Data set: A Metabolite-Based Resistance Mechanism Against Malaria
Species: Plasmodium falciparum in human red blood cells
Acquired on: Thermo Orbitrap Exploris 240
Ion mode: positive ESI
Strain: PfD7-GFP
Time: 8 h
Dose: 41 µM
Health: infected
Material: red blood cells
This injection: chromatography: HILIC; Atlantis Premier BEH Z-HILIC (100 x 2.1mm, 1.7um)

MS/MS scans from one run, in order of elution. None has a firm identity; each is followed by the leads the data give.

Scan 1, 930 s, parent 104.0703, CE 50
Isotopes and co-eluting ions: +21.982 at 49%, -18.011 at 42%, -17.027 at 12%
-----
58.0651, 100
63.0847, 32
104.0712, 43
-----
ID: Ion formula C4H10NO2+; adduct and structure open. This scan alone may not settle the call.
Annotated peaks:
58.0651 C3H8N+
104.0712 C4H10NO2+ (precursor)
Structure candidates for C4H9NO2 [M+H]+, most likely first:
Dimethylglycine, CN(C)CC(=O)O (23%)
N-Ethylglycine, CCNCC(=O)O (5%)
Methyl L-alaninate, COC(=O)C(C)N (4%)
something else (68%)

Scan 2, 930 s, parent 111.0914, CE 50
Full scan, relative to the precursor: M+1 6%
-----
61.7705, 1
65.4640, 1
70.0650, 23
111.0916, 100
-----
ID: Ion formula C6H11N2+; adduct and structure open. This scan alone may not settle the call.
Annotated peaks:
70.0650 C4H8N+
111.0916 C6H11N2+ (precursor)

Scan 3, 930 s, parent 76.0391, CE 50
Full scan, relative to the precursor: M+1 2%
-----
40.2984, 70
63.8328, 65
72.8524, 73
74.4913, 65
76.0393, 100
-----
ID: Ion formula probably C2H6NO2+. Possibly formed in the source. Some main peaks are unassigned, so the spectrum may be mixed.

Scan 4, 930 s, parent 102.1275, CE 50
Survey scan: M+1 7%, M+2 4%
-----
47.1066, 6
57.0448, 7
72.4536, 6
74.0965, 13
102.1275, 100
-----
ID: Ion formula C6H16N+; adduct and structure open. This scan alone may not settle the call.

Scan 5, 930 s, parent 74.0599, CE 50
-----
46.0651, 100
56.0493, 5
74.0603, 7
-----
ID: [M+H]+ of C3H7NO; best candidate, uncertain: Dimethylformamide, CN(C)C=O. The spectrum may be mixed.
Annotated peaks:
46.0651 C2H8N+
56.0493 C3H6N+
74.0603 C3H8NO+ (precursor)
Structure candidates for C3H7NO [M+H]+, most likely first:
Dimethylformamide, CN(C)C=O (53%)
N-Methylacetamide, CNC(C)=O (13%)
Aminoacetone, CC(=O)CN (4%)
Propanamide, CCC(N)=O (3%)
something else (27%)

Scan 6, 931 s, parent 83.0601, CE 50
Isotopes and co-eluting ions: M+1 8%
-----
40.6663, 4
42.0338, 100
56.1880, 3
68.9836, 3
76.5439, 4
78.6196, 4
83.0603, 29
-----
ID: Ion formula C4H7N2+; adduct and structure open. This scan alone may not settle the call.
Annotated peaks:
42.0338 C2H4N+
83.0603 C4H7N2+ (precursor)

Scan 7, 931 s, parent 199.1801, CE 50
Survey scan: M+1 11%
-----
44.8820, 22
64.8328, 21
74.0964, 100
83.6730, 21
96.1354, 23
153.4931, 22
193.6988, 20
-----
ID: Ion formula C11H23N2O+; adduct and structure open. This scan alone may not settle the call. Some main peaks are unassigned, so the spectrum may be mixed.

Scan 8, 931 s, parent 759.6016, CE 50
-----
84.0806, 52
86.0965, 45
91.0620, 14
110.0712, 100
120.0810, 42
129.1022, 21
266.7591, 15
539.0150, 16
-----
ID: Not annotated. The spectrum may be mixed.
